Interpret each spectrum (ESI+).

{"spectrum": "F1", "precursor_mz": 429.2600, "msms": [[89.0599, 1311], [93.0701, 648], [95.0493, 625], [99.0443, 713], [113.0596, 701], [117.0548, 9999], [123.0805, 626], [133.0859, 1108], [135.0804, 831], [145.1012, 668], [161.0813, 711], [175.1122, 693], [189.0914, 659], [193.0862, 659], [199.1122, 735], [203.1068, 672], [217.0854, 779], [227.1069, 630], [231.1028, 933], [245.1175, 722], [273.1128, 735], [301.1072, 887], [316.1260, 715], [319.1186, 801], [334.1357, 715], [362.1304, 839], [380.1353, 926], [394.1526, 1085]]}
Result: Formula candidates: C21H37N2O7+ (55% of fragment height). By mass alone: 161.0813 C7H13O4+, 145.1012 C11H13+, 135.0804 C9H11O+, 133.0859 C6H13O3+, 123.0805 C8H11O+, 117.0548 C5H9O3+, 113.0596 C6H9O2+, 99.0443 C5H7O2+, 95.0493 C6H7O+, 93.0701 C7H9+, 89.0599 C4H9O2+. Retention time: 384 s.

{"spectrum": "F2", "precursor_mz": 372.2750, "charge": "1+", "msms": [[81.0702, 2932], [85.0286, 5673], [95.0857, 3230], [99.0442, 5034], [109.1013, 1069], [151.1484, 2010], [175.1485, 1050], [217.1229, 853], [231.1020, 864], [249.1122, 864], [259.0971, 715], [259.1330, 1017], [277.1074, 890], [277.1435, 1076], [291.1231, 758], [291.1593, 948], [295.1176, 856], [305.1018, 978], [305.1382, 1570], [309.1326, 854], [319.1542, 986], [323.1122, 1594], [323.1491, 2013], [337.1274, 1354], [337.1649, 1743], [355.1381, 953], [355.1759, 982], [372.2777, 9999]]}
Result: Formula candidates: C20H38NO5+ (45% of fragment height). By mass alone: 151.1484 C11H19+, 109.1013 C8H13+, 99.0442 C5H7O2+, 95.0857 C7H11+, 85.0286 C4H5O2+, 81.0702 C6H9+. Retention time: 386 s.

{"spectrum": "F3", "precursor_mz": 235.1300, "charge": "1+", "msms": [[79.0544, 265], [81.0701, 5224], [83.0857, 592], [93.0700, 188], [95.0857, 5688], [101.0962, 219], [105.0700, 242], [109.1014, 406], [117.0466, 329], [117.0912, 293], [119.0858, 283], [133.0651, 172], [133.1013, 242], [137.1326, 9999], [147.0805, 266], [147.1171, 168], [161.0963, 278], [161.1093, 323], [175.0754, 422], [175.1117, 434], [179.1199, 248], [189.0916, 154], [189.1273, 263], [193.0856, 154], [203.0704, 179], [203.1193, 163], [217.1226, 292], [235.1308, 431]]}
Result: Tentative composition C12H20NaO3+. The call may need more than this one scan. Retention time: 387 s.
Assigned peaks: 235.1308 = C12H20NaO3+ (precursor) | 175.1117 = C12H15O+ | 137.1326 = C10H17+ | 109.1014 = C8H13+ | 95.0857 = C7H11+ | 83.0857 = C6H11+ | 81.0701 = C6H9+

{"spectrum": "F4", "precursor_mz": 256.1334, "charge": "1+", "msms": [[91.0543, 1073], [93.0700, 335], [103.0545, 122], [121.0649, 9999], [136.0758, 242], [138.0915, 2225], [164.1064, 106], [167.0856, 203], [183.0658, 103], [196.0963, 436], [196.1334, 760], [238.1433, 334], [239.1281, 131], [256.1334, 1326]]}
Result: Tentatively N-[2-(4-hydroxyphenyl)ethyl]-2-phenylacetamide, O=C(Cc1ccccc1)NCCc1ccc(O)cc1 (C16H17NO2, [M+H]+). Retention time: 387 s.
Assigned peaks: 256.1334 = C16H18NO2+ (precursor) | 138.0915 = C8H12NO+ | 121.0649 = C8H9O+ | 91.0543 = C7H7+
Candidates for C16H17NO2 [M+H]+, with the chance of each: N-[2-(4-hydroxyphenyl)ethyl]-2-phenylacetamide, O=C(Cc1ccccc1)NCCc1ccc(O)cc1 0.67 | something else 0.33

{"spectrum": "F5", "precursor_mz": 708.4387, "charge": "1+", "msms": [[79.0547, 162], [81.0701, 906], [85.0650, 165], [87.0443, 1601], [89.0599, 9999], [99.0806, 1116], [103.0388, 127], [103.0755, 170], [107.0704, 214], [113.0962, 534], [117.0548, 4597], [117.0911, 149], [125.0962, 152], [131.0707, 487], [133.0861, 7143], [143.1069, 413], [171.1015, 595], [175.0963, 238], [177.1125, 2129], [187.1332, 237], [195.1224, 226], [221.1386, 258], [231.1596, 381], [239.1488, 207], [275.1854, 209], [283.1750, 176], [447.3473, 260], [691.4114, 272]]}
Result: Tentative composition C31H66NO16+. Retention time: 388 s.
Assigned peaks: 177.1125 = C8H17O4+ | 171.1015 = C9H15O3+ | 143.1069 = C8H15O2+ | 133.0861 = C6H13O3+ | 131.0707 = C6H11O3+ | 117.0548 = C5H9O3+ | 113.0962 = C7H13O+ | 99.0806 = C6H11O+ | 89.0599 = C4H9O2+ | 87.0443 = C4H7O2+ | 81.0701 = C6H9+

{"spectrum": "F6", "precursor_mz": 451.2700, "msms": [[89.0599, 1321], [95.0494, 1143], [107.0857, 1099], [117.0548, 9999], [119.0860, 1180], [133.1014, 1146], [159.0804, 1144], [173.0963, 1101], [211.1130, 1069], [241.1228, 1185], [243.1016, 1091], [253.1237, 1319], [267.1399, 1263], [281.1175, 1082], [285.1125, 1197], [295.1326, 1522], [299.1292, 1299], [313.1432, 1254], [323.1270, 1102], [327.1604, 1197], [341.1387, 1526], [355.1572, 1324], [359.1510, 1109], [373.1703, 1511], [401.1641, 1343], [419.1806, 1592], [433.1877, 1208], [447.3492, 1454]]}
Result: Tentative composition C25H39O7+. Retention time: 389 s.
Assigned peaks: 243.1016 = C15H15O3+ | 241.1228 = C16H17O2+ | 211.1130 = C15H15O+ | 173.0963 = C12H13O+ | 159.0804 = C11H11O+ | 133.1014 = C10H13+ | 119.0860 = C9H11+ | 117.0548 = C5H9O3+ | 107.0857 = C8H11+ | 95.0494 = C6H7O+

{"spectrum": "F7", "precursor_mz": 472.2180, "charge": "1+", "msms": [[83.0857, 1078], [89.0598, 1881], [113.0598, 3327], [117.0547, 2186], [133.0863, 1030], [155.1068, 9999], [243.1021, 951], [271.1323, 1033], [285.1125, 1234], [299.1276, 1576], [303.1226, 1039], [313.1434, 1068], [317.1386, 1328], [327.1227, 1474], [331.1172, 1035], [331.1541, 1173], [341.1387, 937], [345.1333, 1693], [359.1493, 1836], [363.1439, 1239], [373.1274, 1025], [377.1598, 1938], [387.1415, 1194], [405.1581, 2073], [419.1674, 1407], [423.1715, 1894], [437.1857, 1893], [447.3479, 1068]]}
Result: Ion C22H34NO10+, likely [M+NH4]+ of C22H30O10; structure open. Retention time: 389 s.
Assigned peaks: 377.1598 = C20H25O7+ | 363.1439 = C19H23O7+ | 359.1493 = C20H23O6+ | 345.1333 = C19H21O6+ | 341.1387 = C20H21O5+ | 331.1541 = C19H23O5+ | 327.1227 = C19H19O5+ | 313.1434 = C19H21O4+ | 243.1021 = C15H15O3+ | 155.1068 = C9H15O2+ | 133.0863 = C6H13O3+ | 117.0547 = C5H9O3+ | 113.0598 = C6H9O2+ | 89.0598 = C4H9O2+ | 83.0857 = C6H11+

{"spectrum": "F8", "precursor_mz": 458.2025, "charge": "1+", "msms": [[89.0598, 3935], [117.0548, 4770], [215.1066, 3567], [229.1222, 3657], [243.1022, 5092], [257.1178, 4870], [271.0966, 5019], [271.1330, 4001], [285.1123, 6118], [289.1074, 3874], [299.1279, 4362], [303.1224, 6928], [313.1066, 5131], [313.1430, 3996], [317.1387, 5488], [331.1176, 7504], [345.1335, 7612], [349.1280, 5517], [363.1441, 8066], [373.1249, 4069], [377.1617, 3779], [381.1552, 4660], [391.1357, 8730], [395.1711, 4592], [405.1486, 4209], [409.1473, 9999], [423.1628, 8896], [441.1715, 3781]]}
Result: Ion C21H32NO10+, likely [M+NH4]+ of C21H28O10; structure open. Retention time: 391 s.
Assigned peaks: 395.1711 = C20H27O8+ | 381.1552 = C19H25O8+ | 363.1441 = C19H23O7+ | 349.1280 = C18H21O7+ | 345.1335 = C19H21O6+ | 331.1176 = C18H19O6+ | 317.1387 = C18H21O5+ | 313.1430 = C19H21O4+ | 313.1066 = C18H17O5+ | 299.1279 = C18H19O4+ | 243.1022 = C15H15O3+ | 229.1222 = C15H17O2+ | 215.1066 = C14H15O2+ | 117.0548 = C5H9O3+ | 89.0598 = C4H9O2+

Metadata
Source given for the study: environmental samples
Mass spectrometer: Q Exactive
Material: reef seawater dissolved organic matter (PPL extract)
Setting: coral reef, Moorea
Extract: solid-phase extraction (PPL)
Study: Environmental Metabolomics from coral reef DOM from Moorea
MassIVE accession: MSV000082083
